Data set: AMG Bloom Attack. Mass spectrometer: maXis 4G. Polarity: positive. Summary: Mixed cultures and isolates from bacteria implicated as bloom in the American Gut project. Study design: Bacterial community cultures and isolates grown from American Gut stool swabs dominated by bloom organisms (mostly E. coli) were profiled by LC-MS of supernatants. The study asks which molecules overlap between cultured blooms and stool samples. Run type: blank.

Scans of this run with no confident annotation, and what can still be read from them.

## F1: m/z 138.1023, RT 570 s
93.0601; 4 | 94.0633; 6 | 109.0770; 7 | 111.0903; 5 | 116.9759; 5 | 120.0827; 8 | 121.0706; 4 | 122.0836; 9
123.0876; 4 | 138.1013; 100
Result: Main product ions: 109.0770 C6H9N2+, 94.0633 C6H8N+. Likely formula C7H11N3 ([M+H]+, ion C7H12N3+). Estimated probability 0.82.
Structure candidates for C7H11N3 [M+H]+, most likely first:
0.22 2,4,6-triaminotoluene, Cc1c(N)cc(N)cc1N
0.08 3-[amino(methyl)amino]aniline, CN(N)c1cccc(N)c1
0.04 4-(aminomethyl)-6-methylpyridin-2-amine, Cc1cc(CN)cc(N)n1
0.66 not listed

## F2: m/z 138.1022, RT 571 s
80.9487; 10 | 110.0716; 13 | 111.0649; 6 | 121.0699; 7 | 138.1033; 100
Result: Likely formula C7H11N3 ([M+H]+, ion C7H12N3+).

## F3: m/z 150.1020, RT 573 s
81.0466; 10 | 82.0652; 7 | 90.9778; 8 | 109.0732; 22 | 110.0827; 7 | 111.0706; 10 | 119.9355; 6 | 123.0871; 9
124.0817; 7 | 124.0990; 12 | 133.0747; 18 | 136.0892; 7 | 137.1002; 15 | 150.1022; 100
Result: Best ion formula, uncertain: C8H12N3+. A better scan would help confirm this.

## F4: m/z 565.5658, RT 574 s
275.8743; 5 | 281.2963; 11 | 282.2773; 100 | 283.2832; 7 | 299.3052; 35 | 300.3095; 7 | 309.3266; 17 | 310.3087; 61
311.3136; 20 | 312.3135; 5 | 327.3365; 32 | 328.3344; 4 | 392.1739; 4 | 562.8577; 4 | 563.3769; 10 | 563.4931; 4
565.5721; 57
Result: Formula candidates: C36H73N2O2+ (59% of fragment height).

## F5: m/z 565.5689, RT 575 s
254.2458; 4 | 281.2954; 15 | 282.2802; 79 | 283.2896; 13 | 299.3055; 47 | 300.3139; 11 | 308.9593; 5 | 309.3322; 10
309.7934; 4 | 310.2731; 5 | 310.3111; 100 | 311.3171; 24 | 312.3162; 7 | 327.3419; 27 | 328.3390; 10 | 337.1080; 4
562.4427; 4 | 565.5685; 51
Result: [M+H]+ of C36H72N2O2; a weak lead is N-[2-(hexadecanoylamino)ethyl]octadecanamide, CCCCCCCCCCCCCCCCCC(=O)NCCNC(=O)CCCCCCCCCCCCCCC or something close to it. Estimated probability 0.70.
Structure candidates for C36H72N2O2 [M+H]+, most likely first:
0.70 N-[2-(hexadecanoylamino)ethyl]octadecanamide, CCCCCCCCCCCCCCCCCC(=O)NCCNC(=O)CCCCCCCCCCCCCCC
0.30 not listed

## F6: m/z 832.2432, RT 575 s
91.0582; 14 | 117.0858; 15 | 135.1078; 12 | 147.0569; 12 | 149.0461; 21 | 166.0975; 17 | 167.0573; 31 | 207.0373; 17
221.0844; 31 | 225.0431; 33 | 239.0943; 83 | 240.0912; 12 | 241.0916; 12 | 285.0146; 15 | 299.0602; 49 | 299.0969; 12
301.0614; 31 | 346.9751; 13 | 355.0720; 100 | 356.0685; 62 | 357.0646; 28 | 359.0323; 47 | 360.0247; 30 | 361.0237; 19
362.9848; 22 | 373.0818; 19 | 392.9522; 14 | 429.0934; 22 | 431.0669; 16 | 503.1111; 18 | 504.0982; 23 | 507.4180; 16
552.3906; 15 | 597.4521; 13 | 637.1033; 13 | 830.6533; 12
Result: Reads as siloxane background ion. A better scan would help confirm this. Estimated probability 0.93.

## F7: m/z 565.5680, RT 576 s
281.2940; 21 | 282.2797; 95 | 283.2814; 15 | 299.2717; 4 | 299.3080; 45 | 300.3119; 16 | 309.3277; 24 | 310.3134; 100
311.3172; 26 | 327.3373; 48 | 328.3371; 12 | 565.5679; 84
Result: Fragments: 327.3373 C20H43N2O+, 299.3080 C18H39N2O+, 282.2797 C18H36NO+. Ion formula C36H73N2O2+; adduct and structure open. Estimated probability 1.00.

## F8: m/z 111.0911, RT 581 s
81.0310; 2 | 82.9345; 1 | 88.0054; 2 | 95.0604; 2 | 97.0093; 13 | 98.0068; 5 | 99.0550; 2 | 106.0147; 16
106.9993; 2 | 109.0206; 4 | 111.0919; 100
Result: Best ion formula, uncertain: C6H11N2+. A better scan would help confirm this.

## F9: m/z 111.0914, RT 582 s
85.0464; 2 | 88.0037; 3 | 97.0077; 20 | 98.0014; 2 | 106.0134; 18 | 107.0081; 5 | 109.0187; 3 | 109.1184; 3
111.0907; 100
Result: Best ion formula, uncertain: C6H11N2+.

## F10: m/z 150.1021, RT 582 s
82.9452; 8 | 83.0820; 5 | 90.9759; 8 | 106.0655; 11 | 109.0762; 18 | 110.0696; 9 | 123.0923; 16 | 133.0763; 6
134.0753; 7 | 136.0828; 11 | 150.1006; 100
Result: Best ion formula, uncertain: C8H12N3+. Estimated probability 0.77.

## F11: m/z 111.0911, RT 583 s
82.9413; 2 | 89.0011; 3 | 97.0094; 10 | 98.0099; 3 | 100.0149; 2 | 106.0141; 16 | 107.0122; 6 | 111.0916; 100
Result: Best ion formula, uncertain: C6H11N2+.

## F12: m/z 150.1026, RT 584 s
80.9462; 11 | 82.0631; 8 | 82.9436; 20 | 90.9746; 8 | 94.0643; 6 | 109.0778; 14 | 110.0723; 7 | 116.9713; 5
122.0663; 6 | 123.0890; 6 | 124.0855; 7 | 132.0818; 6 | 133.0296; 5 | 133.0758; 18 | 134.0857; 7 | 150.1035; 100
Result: Best ion formula, uncertain: C8H12N3+. A better scan would help confirm this.

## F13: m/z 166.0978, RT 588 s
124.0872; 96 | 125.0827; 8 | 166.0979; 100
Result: Likely formula C8H11N3O ([M+H]+, ion C8H12N3O+). Estimated probability 0.83.
Structure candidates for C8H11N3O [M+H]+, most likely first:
0.06 N-(2,4-diaminophenyl)acetamide, CC(=O)Nc1ccc(N)cc1N
0.05 CC(=O)Nc1ccc(C)c(N)n1 (in silico)
0.04 CC(=O)Nc1nc(N)ccc1C (in silico)
0.04 CC(=O)Nc1cc(C)cc(N)n1 (in silico)
0.81 not listed

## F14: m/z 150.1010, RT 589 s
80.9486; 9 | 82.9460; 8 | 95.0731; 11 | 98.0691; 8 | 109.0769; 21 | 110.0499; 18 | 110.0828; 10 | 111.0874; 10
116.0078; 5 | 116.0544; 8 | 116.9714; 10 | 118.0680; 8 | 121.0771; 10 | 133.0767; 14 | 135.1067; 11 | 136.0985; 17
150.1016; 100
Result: Best ion formula, uncertain: C8H12N3+. A better scan would help confirm this.

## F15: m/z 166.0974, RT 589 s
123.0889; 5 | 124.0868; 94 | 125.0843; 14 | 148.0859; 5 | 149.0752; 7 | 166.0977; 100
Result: Main product ions: 148.0859 C8H10N3+, 124.0868 C6H10N3+. Likely formula C8H11N3O ([M+H]+, ion C8H12N3O+). Estimated probability 0.82.
Structure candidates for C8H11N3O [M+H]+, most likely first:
0.06 N-(2,4-diaminophenyl)acetamide, CC(=O)Nc1ccc(N)cc1N
0.05 CC(=O)Nc1ccc(C)c(N)n1 (in silico)
0.04 CC(=O)Nc1nc(N)ccc1C (in silico)
0.04 CC(=O)Nc1cc(C)cc(N)n1 (in silico)
0.81 not listed

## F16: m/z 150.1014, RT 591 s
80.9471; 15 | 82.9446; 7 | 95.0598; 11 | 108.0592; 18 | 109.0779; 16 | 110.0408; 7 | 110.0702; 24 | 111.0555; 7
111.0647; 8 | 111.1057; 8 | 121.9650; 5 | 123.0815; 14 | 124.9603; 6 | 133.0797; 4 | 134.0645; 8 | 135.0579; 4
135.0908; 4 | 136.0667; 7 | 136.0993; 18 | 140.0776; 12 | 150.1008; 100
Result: Best ion formula, uncertain: C8H12N3+. A better scan would help confirm this.
